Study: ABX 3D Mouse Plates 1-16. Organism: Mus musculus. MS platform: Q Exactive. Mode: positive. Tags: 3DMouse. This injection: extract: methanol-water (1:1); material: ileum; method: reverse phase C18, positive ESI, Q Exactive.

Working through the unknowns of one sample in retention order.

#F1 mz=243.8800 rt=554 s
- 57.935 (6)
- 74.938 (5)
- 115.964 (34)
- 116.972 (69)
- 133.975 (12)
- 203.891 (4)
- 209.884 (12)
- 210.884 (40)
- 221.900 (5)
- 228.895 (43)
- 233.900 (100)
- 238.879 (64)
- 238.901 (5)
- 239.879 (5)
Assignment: Likely inorganic or metal-containing ion.

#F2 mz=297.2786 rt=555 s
- 57.070 (68) <C4H9+>
- 69.070 (100) <C5H9+>
- 71.086 (47) <C5H11+>
- 81.070 (72) <C6H9+>
- 83.086 (92) <C6H11+>
- 95.086 (73) <C7H11+>
- 97.101 (90) <C7H13+>
- 107.086 (51) <C8H11+>
- 109.101 (52) <C8H13+>
- 121.101 (80) <C9H13+>
- 135.117 (86) <C10H15+>
- 149.133 (61) <C11H17+>
- 247.242 (90) <C18H31+>
- 265.253 (49) <C18H33O+>
Assignment: Tentatively the lipid FA 18:1 methyl ester (C19H36O2, [M+H]+).

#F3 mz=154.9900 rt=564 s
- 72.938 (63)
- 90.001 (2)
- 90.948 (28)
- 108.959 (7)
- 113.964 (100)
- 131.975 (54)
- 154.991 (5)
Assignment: Likely inorganic or metal-containing ion.

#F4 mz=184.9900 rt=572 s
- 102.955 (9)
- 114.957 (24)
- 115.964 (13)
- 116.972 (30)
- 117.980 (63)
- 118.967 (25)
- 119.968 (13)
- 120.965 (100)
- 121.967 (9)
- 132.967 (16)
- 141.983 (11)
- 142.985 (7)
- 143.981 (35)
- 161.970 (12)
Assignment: Likely inorganic or metal-containing ion.

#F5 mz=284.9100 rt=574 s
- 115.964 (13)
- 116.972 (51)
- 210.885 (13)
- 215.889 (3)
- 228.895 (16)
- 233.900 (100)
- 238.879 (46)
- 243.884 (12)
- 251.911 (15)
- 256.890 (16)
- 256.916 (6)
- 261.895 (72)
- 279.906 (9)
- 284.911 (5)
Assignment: Likely inorganic or metal-containing ion.

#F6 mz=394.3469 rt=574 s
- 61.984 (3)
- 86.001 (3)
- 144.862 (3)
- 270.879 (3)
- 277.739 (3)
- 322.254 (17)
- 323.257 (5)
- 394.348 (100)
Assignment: Likely formula C28H43N ([M+H]+, ion C28H44N+).

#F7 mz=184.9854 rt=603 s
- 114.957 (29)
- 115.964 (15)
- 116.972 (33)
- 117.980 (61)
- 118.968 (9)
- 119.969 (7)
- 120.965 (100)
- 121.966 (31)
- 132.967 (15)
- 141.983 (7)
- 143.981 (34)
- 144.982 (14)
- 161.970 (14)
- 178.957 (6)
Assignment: Likely inorganic or metal-containing ion. This scan alone may not settle the call.

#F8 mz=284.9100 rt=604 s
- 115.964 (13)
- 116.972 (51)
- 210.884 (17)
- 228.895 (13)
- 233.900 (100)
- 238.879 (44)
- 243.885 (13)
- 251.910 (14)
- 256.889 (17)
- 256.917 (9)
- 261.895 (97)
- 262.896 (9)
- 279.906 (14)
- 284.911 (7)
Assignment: Likely inorganic or metal-containing ion.

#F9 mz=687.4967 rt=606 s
- 57.034 (7) <C3H5O+>
- 67.055 (7) <C5H7+>
- 69.071 (5) <C5H9+>
- 79.054 (5) <C6H7+>
- 81.070 (17) <C6H9+>
- 95.086 (9) <C7H11+>
- 109.101 (4) <C8H13+>
- 266.722 (5)
- 337.274 (24) <C21H37O3+>
- 351.231 (24) <C22H32NaO2+>
- 359.255 (7) <C21H36NaO3+>
- 407.257 (9) <C25H36NaO3+>
- 574.179 (5)
- 687.499 (100) <C43H68NaO5+ (precursor)>
Assignment: Tentative composition C43H68NaO5+.

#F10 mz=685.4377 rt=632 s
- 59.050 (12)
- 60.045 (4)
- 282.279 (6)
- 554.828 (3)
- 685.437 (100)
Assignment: Composition C42H63NaO4P+; not identified further. This ion alone may not settle the call.

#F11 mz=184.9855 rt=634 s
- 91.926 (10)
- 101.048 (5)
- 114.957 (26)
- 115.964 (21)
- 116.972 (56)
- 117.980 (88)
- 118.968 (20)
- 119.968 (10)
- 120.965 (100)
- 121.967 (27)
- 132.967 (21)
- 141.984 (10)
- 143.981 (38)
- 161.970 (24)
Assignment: Likely inorganic or metal-containing ion. This scan alone may not settle the call.

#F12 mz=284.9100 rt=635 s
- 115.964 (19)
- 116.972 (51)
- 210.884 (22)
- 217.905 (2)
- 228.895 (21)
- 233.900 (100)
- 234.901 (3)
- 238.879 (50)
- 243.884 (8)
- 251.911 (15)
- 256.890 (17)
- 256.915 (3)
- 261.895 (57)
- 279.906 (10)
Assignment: Likely inorganic or metal-containing ion.

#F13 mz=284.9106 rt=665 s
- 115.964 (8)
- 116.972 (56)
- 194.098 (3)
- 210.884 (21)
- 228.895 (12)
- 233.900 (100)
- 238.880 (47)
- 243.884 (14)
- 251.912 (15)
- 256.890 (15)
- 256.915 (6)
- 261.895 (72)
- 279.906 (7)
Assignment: Likely inorganic or metal-containing ion.

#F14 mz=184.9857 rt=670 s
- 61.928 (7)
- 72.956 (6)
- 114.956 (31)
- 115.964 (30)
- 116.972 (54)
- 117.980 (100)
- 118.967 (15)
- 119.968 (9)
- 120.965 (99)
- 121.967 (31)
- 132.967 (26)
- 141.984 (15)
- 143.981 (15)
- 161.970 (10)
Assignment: Likely inorganic or metal-containing ion. This scan alone may not settle the call.

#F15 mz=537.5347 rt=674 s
- 57.016 (3)
- 64.978 (4)
- 76.081 (4)
- 281.296 (26) <C18H37N2+>
- 282.279 (100) <C18H36NO+>
- 299.305 (18)
- 316.926 (4)
- 477.339 (5)
Assignment: Tentatively N-[2-(hexadecanoylamino)ethyl]hexadecanamide, CCCCCCCCCCCCCCCC(=O)NCCNC(=O)CCCCCCCCCCCCCCC or a related isomer (C34H68N2O2, [M+H]+). Likely class: Fatty Acyls.
Possible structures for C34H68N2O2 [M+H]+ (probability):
- N-[2-(hexadecanoylamino)ethyl]hexadecanamide, CCCCCCCCCCCCCCCC(=O)NCCNC(=O)CCCCCCCCCCCCCCC 0.55
- 2-hexyl-N-[2-(2-hexyldecanoylamino)ethyl]decanamide, CCCCCCCCC(CCCCCC)C(=O)NCCNC(=O)C(CCCCCC)CCCCCCCC 0.04
- none of these 0.41

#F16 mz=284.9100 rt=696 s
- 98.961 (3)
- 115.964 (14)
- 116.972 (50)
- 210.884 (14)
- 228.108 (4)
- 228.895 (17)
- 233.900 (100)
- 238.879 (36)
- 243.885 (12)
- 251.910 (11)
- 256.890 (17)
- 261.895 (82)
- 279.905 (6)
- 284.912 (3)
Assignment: Likely inorganic or metal-containing ion.

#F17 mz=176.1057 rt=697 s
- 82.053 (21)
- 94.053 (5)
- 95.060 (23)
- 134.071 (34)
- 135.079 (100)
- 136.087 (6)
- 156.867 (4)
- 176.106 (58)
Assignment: By mass alone: 136.087 C7H10N3+, 134.071 C7H8N3+. Formula: undetermined. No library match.

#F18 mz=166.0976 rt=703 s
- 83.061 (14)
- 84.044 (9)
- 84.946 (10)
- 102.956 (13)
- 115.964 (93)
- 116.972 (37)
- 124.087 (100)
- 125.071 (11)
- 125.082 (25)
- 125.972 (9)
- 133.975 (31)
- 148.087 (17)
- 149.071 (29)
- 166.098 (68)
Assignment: Composition C8H12N3O+; not identified further. This scan alone may not settle the call.

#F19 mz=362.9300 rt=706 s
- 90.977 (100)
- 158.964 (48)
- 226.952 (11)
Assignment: Reads as salt cluster ion (C2H9O10SNa6+).

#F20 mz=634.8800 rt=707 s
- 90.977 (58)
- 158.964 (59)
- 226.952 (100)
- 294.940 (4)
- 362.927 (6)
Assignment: Likely inorganic or metal-containing ion.

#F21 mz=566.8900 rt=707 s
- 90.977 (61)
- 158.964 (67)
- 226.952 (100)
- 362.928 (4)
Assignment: Likely inorganic or metal-containing ion.

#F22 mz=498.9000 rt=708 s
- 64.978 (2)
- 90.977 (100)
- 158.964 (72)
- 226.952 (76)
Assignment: Reads as salt cluster ion (C7H3O10F6Na6+).

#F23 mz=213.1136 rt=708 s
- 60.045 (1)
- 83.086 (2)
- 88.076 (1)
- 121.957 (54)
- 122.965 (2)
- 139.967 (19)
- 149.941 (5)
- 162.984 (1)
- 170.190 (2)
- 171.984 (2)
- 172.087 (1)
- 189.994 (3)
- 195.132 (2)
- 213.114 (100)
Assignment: Likely inorganic or metal-containing ion.

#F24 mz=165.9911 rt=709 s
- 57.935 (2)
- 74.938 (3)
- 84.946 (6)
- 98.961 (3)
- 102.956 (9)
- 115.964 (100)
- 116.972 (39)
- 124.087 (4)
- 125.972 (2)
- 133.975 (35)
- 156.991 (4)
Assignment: Likely inorganic or metal-containing ion.

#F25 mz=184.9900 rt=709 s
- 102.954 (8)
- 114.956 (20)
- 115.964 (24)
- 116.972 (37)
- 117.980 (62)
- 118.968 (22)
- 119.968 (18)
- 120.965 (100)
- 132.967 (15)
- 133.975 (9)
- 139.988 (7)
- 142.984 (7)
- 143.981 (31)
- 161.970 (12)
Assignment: Likely inorganic or metal-containing ion.

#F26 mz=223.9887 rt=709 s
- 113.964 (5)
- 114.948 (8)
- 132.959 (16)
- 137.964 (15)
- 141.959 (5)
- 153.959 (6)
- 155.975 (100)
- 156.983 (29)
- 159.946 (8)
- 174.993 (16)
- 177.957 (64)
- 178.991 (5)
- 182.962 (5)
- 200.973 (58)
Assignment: Likely inorganic or metal-containing ion.

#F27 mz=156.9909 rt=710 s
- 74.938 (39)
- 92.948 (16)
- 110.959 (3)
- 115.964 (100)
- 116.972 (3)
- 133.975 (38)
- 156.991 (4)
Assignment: Likely inorganic or metal-containing ion.

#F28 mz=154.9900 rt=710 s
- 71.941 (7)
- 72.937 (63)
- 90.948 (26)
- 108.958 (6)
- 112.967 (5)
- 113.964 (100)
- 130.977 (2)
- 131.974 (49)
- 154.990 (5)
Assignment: Likely inorganic or metal-containing ion.

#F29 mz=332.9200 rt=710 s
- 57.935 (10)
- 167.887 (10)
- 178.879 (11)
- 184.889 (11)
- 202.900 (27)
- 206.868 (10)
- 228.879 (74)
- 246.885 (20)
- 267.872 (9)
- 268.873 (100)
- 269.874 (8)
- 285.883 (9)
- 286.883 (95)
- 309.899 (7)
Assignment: Likely inorganic or metal-containing ion.
